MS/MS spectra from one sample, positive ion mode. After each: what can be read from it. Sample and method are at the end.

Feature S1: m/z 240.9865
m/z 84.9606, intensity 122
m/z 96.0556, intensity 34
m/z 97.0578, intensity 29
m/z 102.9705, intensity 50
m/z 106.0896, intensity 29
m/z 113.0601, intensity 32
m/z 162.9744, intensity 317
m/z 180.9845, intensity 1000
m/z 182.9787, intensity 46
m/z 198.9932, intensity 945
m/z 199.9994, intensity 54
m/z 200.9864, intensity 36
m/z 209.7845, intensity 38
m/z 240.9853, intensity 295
Reads as inorganic or metal-containing ion. Confidence 0.80. Observed at 4.7 min.

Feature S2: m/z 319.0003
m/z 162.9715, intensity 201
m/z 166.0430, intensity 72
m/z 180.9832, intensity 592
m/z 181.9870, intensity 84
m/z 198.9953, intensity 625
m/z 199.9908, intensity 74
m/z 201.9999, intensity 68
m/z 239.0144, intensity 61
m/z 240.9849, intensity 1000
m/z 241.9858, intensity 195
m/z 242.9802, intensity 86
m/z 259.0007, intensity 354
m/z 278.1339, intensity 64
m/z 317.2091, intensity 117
Probably not a sample metabolite as such: iron adduct ion, FeC6H17NO8S+. Confidence 0.56. Observed at 4.8 min.

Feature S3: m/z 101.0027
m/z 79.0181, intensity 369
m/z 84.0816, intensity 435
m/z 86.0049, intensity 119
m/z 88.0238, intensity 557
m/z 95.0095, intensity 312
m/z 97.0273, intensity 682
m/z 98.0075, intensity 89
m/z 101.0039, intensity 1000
Not annotated. Observed at 5.0 min.

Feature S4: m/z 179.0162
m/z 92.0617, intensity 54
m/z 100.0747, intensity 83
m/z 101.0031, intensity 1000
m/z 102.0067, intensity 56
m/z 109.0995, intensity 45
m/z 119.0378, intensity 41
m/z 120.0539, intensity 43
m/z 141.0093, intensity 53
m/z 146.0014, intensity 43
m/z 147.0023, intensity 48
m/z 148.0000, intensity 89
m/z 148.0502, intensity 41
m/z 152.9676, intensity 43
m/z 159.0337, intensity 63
Tentative composition C4H12NaO2S2+. This scan alone may not settle the call. Confidence 0.72. Observed at 5.3 min.
Assigned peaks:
101.0031: C2H6NaOS+ (loss of C2H6OS)

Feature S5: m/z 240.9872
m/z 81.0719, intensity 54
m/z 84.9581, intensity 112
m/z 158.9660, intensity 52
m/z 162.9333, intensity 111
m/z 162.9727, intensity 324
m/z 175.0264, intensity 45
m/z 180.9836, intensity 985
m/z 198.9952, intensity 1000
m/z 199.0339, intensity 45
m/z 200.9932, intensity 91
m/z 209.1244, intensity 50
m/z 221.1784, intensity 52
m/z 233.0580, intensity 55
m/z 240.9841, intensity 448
Reads as inorganic or metal-containing ion. Confidence 0.80. Observed at 5.3 min.

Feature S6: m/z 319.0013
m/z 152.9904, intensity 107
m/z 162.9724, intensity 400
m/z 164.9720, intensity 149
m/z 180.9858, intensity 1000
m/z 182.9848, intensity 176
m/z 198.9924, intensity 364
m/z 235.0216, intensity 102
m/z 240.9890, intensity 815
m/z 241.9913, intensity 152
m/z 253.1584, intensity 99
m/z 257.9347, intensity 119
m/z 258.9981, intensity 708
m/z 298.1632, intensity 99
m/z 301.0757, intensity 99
Probably not a sample metabolite as such: iron adduct ion, FeC6H17NO8S+. Confidence 0.56. Observed at 5.3 min.

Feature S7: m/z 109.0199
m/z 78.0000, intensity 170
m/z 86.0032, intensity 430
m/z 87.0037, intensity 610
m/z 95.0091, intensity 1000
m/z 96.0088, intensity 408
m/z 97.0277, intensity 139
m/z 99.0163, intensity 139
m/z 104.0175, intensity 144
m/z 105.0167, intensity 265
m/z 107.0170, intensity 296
Unassigned. Observed at 5.4 min.

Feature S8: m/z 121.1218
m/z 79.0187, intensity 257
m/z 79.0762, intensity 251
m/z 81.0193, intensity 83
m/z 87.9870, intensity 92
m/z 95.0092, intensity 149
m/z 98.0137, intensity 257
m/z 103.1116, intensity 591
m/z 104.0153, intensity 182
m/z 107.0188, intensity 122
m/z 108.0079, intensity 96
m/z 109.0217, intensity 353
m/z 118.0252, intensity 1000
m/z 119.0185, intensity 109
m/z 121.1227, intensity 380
Neutral losses: H2O to 103.1116. Low-mass fragments fit 103.1116 C6H15O+. Observed at 5.7 min.

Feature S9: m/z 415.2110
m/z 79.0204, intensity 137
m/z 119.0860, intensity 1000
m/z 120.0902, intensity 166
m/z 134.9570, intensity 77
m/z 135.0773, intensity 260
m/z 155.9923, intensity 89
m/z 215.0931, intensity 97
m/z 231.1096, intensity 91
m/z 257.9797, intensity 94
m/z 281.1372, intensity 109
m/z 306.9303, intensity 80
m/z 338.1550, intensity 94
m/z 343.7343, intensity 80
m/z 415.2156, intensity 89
Likely formula C24H30O6 ([M+H]+, ion C24H31O6+). Confidence 0.71. Observed at 5.7 min.
Assigned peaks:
119.0860: C9H11+
281.1372: C15H21O5+

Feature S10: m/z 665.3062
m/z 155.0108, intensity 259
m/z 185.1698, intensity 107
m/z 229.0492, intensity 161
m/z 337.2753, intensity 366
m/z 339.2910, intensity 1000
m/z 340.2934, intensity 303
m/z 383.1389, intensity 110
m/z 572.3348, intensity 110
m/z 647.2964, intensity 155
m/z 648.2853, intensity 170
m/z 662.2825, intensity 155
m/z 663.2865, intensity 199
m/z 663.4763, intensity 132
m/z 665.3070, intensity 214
Neutral losses: H2O to 647.2964. Observed at 5.9 min.

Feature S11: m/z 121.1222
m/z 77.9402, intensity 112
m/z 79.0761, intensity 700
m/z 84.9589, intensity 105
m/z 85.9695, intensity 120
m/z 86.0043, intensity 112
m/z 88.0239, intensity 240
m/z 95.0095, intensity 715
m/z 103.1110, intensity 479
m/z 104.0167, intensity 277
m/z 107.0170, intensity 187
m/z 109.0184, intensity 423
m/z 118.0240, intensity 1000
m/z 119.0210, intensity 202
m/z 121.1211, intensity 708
Neutral losses: H2O to 103.1110, C3H6 to 79.0761. Low-mass fragments fit 103.1110 C6H15O+. Observed at 6.3 min.

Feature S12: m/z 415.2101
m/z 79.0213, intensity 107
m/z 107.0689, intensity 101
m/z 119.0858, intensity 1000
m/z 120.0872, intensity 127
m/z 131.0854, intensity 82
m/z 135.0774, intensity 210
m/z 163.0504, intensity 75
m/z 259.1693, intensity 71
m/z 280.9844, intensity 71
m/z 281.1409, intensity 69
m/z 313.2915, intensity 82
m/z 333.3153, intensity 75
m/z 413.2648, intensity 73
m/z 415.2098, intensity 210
Tentative composition C24H31O6+. Confidence 0.57. Observed at 6.3 min.
Assigned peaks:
107.0689: C4H11O3+
119.0858: C9H11+
131.0854: C10H11+
259.1693: C17H23O2+
415.2098: C24H31O6+ precursor

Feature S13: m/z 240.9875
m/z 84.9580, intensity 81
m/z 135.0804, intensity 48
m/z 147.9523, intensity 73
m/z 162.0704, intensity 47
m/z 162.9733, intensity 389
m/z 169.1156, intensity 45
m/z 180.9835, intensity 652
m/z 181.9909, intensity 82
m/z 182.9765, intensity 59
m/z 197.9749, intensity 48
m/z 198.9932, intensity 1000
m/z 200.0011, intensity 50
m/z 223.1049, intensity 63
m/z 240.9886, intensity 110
Reads as inorganic or metal-containing ion. Confidence 0.80. Observed at 6.4 min.

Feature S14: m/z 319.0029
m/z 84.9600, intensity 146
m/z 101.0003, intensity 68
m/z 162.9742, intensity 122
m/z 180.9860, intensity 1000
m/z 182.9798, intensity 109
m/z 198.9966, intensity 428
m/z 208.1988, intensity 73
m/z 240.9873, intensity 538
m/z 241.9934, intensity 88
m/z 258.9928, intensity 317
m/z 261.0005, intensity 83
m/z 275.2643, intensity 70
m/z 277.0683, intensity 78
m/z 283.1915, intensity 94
Probably not a sample metabolite as such: iron adduct ion, FeC6H17NO8S+. Confidence 0.56. Observed at 6.4 min.

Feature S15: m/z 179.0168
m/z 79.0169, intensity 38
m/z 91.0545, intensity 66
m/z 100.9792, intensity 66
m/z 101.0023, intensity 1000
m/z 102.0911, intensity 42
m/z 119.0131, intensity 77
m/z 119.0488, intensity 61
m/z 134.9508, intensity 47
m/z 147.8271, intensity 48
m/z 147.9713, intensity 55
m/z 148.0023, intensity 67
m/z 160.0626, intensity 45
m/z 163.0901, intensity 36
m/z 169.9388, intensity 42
Ion formula C4H12NaO2S2+; adduct and structure open. This scan alone may not settle the call. Confidence 0.91. Observed at 6.6 min.
Assigned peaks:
101.0023: C2H6NaOS+ (loss of C2H6OS)

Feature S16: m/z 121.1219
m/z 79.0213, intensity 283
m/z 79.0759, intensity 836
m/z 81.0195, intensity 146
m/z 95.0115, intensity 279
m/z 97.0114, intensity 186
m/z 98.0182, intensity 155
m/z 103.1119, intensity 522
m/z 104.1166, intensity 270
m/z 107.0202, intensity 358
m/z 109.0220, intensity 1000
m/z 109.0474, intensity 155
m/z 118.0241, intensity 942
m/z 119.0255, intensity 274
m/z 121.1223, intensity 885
Neutral losses: H2O to 103.1119, C3H6 to 79.0759. Low-mass fragments fit 103.1119 C6H15O+. Observed at 6.8 min.

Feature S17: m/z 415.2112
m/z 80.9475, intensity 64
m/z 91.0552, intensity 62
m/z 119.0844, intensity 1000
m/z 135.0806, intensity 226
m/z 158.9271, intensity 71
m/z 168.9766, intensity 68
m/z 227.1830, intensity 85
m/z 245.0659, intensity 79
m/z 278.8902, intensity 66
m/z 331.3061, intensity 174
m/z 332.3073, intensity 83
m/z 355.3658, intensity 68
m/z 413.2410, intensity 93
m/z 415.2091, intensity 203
Tentative composition C24H31O6+. Confidence 0.57. Observed at 6.9 min.
Assigned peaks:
119.0844: C9H11+
135.0806: C9H11O+
415.2091: C24H31O6+ precursor
Possible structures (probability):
CCc1ccc(C2OC3COC(c4ccc(CC)cc4)OC3C(C(O)CO)O2)cc1 as [M+H]+ (0.19)
Dimethyldibenzylidene sorbitol, Cc1ccc(C2OC3COC(c4ccc(C)c(C)c4)OC3C(C(O)CO)O2)cc1C as [M+H]+ (0.15)
Schizandrin, COc1cc2c(c(OC)c1OC)-c1c(cc(OC)c(OC)c1OC)CC(C)(O)C(C)C2 as [M+H-H2O]+ (0.05)
not listed (0.61)

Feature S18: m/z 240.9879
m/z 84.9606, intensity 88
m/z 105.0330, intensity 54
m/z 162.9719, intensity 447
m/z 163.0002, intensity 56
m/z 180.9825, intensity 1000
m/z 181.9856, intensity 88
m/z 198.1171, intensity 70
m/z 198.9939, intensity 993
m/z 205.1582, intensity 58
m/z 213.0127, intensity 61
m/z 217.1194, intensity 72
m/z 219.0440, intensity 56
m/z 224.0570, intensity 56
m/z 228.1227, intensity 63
Reads as inorganic or metal-containing ion. Confidence 0.80. Observed at 6.9 min.

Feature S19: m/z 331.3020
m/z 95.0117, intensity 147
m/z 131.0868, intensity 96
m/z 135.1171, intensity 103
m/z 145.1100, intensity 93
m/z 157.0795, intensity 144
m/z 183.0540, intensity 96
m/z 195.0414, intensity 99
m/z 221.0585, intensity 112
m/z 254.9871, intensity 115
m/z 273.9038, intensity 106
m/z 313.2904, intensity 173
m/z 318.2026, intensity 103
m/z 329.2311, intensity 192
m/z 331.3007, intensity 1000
Neutral losses: H2O to 313.2904. Low-mass fragments fit 135.1171 C10H15+. Observed at 7.0 min.

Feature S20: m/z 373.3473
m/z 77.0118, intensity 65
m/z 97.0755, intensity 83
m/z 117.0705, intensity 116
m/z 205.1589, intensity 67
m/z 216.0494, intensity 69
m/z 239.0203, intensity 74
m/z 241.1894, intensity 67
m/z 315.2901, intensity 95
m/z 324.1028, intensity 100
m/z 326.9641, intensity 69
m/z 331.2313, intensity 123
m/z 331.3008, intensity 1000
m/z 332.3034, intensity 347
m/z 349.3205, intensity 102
Neutral losses: C3H6 to 331.3008. Low-mass fragments fit 117.0705 C9H9+, 97.0755 C5H9N2+. Observed at 7.1 min.

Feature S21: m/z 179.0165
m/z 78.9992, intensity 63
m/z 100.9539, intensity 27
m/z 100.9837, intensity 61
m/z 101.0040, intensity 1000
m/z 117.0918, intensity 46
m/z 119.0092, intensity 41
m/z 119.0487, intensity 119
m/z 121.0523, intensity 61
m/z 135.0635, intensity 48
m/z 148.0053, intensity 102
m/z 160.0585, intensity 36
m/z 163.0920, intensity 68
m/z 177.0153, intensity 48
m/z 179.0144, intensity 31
Formula candidates: C9H7O2S+ (33% of fragment height). Observed at 7.2 min.

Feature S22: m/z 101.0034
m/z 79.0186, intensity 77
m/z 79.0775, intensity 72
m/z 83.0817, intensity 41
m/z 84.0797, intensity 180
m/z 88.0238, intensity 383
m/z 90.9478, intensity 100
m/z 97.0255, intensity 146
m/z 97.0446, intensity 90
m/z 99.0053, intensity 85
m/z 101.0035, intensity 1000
No annotation. Observed at 7.2 min.

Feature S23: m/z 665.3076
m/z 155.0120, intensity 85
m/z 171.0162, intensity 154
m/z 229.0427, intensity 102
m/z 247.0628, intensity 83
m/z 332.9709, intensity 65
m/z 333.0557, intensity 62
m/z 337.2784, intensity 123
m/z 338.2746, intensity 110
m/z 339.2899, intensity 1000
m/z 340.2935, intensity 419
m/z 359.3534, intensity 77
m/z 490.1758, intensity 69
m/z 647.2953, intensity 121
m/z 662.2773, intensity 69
Neutral losses: H2O to 647.2953. Observed at 7.2 min.

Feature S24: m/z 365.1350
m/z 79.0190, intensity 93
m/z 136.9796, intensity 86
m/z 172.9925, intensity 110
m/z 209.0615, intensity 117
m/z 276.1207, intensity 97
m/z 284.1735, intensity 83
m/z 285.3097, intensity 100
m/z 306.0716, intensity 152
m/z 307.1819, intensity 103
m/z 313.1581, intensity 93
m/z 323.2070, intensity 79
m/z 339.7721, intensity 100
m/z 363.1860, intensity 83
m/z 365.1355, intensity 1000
Not annotated. Observed at 7.2 min.

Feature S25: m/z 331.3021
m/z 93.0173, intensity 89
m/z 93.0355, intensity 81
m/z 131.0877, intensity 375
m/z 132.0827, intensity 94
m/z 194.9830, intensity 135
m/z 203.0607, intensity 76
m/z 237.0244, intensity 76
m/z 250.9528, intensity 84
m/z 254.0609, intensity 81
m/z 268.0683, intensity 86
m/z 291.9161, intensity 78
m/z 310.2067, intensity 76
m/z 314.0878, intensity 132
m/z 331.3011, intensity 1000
No annotation. Observed at 7.5 min.

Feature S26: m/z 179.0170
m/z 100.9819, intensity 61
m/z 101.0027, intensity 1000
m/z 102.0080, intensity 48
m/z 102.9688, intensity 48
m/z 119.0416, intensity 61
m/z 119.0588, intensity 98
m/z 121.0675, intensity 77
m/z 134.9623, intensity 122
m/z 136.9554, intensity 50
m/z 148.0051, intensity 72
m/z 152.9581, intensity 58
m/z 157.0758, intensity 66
Tentative composition C4H12NaO2S2+. This scan alone may not settle the call. Confidence 0.72. Observed at 7.7 min.
Assigned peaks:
101.0027: C2H6NaOS+ (loss of C2H6OS)

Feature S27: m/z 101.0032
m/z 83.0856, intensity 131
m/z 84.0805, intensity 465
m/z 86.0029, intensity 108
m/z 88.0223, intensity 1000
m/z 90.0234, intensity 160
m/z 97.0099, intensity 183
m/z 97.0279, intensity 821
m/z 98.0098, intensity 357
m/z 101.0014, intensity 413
No annotation. Observed at 7.8 min.

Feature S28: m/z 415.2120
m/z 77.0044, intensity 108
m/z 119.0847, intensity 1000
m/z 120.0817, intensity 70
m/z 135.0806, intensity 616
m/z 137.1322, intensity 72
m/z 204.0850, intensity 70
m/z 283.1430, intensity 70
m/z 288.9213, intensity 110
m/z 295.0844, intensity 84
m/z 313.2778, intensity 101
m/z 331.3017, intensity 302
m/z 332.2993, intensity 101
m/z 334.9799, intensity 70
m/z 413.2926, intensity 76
Tentative composition C24H31O6+. This scan alone may not settle the call. Confidence 0.88. Observed at 8.0 min.
Assigned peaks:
119.0847: C9H11+
135.0806: C9H11O+
137.1322: C10H17+

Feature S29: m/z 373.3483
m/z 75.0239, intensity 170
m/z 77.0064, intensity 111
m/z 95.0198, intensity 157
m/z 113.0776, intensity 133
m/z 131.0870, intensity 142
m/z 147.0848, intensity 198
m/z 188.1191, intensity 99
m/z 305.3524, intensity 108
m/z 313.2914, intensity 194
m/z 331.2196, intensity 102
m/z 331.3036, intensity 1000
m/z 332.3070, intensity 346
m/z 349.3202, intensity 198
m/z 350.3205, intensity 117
Not annotated. Observed at 8.2 min.

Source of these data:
Instrument: maXis
Run type: blank
Title: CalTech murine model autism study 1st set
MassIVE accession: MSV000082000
